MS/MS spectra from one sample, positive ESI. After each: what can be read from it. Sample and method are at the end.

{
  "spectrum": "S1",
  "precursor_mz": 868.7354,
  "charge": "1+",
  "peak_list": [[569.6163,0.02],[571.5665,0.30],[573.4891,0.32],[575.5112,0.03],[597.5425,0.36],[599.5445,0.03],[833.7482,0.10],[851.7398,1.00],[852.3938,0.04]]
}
Composition C55H98NO6+; not identified further. RT 26.2 min.

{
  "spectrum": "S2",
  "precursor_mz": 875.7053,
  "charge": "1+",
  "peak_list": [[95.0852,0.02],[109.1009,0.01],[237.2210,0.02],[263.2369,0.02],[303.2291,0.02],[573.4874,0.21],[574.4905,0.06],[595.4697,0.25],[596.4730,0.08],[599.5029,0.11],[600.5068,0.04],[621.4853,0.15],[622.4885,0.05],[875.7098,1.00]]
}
Tentative composition C55H96NaO6+. RT 26.7 min.
Peak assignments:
- 95.0852 C7H11+
- 109.1009 C8H13+
- 237.2210 C16H29O+
- 263.2369 C18H31O+
- 303.2291 C18H32NaO2+
- 573.4874 C37H65O4+
- 599.5029 C39H67O4+
- 875.7098 precursor

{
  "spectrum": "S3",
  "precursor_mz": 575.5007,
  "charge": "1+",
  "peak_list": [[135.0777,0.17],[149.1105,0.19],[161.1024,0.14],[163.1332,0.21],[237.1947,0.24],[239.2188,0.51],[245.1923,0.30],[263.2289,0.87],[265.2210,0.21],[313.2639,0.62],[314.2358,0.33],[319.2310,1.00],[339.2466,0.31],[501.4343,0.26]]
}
Composition C37H67O4+; not identified further. A better scan would help confirm this. RT 26.9 min.

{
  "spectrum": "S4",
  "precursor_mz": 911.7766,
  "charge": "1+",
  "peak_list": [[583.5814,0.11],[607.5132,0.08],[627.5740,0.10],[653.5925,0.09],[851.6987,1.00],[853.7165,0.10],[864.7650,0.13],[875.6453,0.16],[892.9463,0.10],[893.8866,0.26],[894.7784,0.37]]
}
Tentative composition C57H103N2O6+. This ion alone may not settle the call. RT 26.7 min.
Peak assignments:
- 583.5814 C41H75O+
- 851.6987 C54H93NO6+•
- 864.7650 C56H100N2O4+•
- 894.7784 C57H102N2O5+•

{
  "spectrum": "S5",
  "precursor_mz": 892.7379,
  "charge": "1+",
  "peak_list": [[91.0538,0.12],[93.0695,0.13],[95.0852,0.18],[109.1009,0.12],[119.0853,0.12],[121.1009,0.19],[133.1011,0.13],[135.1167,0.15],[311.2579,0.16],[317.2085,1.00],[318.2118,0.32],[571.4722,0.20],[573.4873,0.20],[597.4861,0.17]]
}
Composition C57H98NO6+; not identified further. Likely class: Glycerolipids. RT 26.2 min.
Peak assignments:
- 91.0538 C7H7+
- 93.0695 C7H9+
- 95.0852 C7H11+
- 109.1009 C8H13+
- 119.0853 C9H11+
- 121.1009 C9H13+
- 133.1011 C10H13+
- 135.1167 C10H15+
- 311.2579 C19H35O3+
- 571.4722 C37H63O4+
- 573.4873 C37H65O4+
- 597.4861 C39H65O4+

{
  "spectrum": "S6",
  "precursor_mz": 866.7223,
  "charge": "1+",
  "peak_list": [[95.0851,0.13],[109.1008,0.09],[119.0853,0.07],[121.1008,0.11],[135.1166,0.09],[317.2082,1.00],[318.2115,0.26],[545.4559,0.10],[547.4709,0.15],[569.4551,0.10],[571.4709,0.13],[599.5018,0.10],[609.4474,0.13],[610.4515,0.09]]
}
Composition C55H96NO6+; not identified further. RT 26.1 min.

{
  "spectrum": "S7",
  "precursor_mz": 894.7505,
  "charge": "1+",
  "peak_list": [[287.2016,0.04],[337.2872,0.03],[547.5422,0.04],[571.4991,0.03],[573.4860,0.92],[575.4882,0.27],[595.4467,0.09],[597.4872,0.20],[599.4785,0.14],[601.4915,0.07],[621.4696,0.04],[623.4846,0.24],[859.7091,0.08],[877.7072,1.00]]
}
Composition C57H100NO6+; not identified further. RT 26.6 min.

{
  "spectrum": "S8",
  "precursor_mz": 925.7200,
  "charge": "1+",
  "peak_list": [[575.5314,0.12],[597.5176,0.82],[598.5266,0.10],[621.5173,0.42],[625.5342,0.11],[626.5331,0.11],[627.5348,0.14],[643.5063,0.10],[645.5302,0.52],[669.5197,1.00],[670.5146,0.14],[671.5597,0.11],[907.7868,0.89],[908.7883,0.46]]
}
Composition C59H98NaO6+; not identified further. A better scan would help confirm this. RT 26.9 min.

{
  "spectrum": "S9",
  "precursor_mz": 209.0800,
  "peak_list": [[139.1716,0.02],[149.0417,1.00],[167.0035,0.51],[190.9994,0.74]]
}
Likely siloxane background ion. RT 26.2 min.

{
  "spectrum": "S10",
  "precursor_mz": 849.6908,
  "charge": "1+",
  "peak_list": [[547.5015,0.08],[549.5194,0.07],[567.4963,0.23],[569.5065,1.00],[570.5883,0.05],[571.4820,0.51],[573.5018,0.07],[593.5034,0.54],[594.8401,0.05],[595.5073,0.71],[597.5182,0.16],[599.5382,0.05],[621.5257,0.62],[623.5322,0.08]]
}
Tentative composition C53H94NaO6+. RT 26.8 min.
Peak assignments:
- 549.5194 C34H70NaO3+
- 571.4820 C39H64NaO+
- 595.5073 C40H67O3+
- 597.5182 C38H70NaO3+

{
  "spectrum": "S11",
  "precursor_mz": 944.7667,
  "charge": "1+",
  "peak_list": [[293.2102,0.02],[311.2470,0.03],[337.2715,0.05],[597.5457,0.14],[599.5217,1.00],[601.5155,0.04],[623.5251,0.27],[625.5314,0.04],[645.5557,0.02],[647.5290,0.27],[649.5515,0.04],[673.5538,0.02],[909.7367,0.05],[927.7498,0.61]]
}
Composition C61H102NO6+; not identified further. Likely class: Glycerolipids. A better scan would help confirm this. RT 26.4 min.
Peak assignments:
- 337.2715 C21H37O3+
- 597.5457 C37H73O5+
- 599.5217 C36H71O6+
- 601.5155 C39H69O4+
- 649.5515 C44H73O3+

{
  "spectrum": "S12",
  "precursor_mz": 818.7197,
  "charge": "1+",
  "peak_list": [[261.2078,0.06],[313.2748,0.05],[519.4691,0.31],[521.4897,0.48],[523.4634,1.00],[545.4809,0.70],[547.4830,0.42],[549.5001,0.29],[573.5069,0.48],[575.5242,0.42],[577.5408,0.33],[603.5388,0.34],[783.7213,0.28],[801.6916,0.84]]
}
Composition C51H96NO6+; not identified further. Likely class: Glycerolipids. RT 26.8 min.
Peak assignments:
- 521.4897 C34H65O3+
- 545.4809 C35H63NO3+•
- 573.5069 C34H69O6+
- 575.5242 C34H71O6+
- 801.6916 C51H93O6+ (loss of NH3)

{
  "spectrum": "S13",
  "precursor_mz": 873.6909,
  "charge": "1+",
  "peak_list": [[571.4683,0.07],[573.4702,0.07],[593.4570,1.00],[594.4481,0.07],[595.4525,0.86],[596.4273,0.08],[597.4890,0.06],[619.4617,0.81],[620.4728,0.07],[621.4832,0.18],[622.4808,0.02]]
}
Composition C55H94NaO6+; not identified further. A better scan would help confirm this. RT 26.3 min.

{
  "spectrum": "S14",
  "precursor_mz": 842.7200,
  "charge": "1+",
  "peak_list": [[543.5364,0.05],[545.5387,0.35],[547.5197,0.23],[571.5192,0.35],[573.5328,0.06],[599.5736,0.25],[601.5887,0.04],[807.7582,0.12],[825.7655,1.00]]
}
Tentative composition C53H96NO6+. A better scan would help confirm this. RT 26.1 min.

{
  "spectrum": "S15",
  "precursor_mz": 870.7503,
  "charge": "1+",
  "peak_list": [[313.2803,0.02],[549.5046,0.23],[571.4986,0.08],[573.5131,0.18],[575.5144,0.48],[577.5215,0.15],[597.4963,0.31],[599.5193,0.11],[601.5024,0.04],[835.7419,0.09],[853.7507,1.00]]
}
Tentative composition C55H100NO6+. RT 27.0 min.
Peak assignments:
- 853.7507 C55H99NO5+•

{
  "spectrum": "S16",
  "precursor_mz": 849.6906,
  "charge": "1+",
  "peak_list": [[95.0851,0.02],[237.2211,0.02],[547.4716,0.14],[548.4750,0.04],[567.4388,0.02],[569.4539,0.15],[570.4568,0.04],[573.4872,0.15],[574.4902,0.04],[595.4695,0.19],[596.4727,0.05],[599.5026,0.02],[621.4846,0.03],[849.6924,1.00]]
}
Tentative composition C53H94NaO6+. RT 26.6 min.
Peak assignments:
- 95.0851 C7H11+
- 237.2211 C16H29O+
- 547.4716 C35H63O4+
- 573.4872 C37H65O4+
- 599.5026 C39H67O4+
- 621.4846 C39H66NaO4+
- 849.6924 precursor

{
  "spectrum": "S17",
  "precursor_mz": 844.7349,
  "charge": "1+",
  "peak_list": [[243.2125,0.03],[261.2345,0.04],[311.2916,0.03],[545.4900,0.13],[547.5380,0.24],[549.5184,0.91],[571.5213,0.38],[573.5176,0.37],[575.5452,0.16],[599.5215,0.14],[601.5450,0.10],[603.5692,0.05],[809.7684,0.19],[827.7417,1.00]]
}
Composition C53H98NO6+; not identified further. A better scan would help confirm this. RT 26.9 min.

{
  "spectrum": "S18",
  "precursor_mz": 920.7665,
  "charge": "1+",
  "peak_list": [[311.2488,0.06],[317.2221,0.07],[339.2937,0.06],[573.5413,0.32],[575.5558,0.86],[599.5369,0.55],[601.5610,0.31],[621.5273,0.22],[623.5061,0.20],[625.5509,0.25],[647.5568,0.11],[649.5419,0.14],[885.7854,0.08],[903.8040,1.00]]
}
Tentative composition C59H102NO6+. RT 26.8 min.

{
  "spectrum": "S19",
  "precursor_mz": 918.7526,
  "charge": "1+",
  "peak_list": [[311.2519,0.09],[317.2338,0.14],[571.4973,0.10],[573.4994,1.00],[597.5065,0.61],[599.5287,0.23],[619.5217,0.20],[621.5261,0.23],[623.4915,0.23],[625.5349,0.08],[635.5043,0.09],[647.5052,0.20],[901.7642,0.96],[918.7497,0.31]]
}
Tentative composition C59H100NO6+. Likely class: Glycerolipids. RT 26.3 min.
Peak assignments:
- 317.2338 C20H31NO2+•
- 573.4994 C41H65O+
- 597.5065 C36H69O6+
- 623.4915 C40H65NO4+•
- 625.5349 C45H69O+
- 635.5043 C42H67O4+
- 918.7497 precursor

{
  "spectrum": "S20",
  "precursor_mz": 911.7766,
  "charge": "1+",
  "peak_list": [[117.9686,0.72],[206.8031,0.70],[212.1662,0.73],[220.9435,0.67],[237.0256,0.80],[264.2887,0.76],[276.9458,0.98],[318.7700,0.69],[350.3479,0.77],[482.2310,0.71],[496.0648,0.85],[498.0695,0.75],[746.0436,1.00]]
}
Tentative composition C57H103N2O6+. This ion alone may not settle the call. RT 26.7 min.

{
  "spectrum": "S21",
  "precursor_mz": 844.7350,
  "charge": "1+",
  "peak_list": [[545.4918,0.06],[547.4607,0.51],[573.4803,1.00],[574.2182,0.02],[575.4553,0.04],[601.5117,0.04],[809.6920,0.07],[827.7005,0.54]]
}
Composition C53H98NO6+; not identified further. RT 26.6 min.

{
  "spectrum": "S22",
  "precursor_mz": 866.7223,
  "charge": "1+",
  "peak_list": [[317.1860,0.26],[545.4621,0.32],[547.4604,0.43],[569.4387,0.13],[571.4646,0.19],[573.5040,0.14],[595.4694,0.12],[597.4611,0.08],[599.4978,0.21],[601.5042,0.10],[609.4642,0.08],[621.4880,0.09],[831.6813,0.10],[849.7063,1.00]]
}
Tentative composition C55H96NO6+. A better scan would help confirm this. RT 26.1 min.

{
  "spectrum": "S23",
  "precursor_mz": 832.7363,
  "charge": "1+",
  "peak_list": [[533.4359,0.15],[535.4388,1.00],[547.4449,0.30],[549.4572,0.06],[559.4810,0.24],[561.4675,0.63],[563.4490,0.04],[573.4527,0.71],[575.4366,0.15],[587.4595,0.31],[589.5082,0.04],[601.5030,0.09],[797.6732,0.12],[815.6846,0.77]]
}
Tentative composition C52H98NO6+. Some main peaks are unassigned, so the spectrum may be mixed. RT 26.9 min.

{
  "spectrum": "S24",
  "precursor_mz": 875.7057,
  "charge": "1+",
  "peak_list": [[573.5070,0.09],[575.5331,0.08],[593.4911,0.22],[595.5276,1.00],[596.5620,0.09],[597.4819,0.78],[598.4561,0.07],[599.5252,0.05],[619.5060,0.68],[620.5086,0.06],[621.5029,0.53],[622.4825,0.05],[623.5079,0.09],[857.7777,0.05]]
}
C55H96NaO6+; most likely C55H96O6 as [M+Na]+. No structure assigned. Likely class: Glycerolipids. A better scan would help confirm this. RT 26.8 min.
Peak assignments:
- 573.5070 C34H69O6+
- 597.4819 C37H66NaO4+
- 599.5252 C36H71O6+
- 621.5029 C36H70NaO6+

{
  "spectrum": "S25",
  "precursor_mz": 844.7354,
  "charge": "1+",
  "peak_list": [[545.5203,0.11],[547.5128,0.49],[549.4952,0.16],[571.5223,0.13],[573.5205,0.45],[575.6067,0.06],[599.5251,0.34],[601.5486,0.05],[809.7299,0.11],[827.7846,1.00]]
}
Tentative composition C53H98NO6+. RT 26.7 min.

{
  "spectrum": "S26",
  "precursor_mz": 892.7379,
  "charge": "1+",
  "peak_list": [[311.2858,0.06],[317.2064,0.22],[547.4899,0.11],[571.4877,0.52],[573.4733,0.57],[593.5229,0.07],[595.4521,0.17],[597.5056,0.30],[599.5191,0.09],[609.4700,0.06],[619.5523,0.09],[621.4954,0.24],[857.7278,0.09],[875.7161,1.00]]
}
Composition C57H98NO6+; not identified further. Likely class: Glycerolipids. A better scan would help confirm this. RT 26.2 min.
Peak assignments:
- 547.4899 C32H67O6+
- 571.4877 C41H63O+
- 573.4733 C36H63NO4+•
- 597.5056 C36H69O6+
- 599.5191 C43H67O+
- 621.4954 C37H67NO6+•

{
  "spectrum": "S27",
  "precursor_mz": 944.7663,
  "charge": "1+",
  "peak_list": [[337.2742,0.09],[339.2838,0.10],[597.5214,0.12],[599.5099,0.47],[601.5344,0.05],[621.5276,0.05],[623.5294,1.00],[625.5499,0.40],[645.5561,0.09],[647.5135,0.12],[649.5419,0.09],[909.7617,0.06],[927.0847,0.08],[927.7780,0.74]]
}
Composition C61H102NO6+; not identified further. RT 26.6 min.

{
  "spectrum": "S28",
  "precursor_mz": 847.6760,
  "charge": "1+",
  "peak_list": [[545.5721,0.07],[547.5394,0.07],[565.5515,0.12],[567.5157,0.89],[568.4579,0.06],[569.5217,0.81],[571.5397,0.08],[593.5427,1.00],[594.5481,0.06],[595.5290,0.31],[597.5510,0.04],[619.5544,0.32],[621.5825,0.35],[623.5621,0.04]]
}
Tentative composition C53H92NaO6+. A better scan would help confirm this. RT 26.2 min.

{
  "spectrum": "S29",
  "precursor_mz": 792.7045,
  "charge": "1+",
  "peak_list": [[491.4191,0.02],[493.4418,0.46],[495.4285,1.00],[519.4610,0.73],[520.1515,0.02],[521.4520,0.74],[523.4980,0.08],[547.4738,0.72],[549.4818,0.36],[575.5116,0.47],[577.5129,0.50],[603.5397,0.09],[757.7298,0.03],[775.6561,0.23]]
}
Composition C49H94NO6+; not identified further. RT 26.7 min.

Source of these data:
Sample origin: Homo sapiens
Mass spectrometer: LTQ Velos ETD
Material: blood plasma
Clinical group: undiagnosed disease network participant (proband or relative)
Method: LC-MS/MS lipidomics, positive mode
Data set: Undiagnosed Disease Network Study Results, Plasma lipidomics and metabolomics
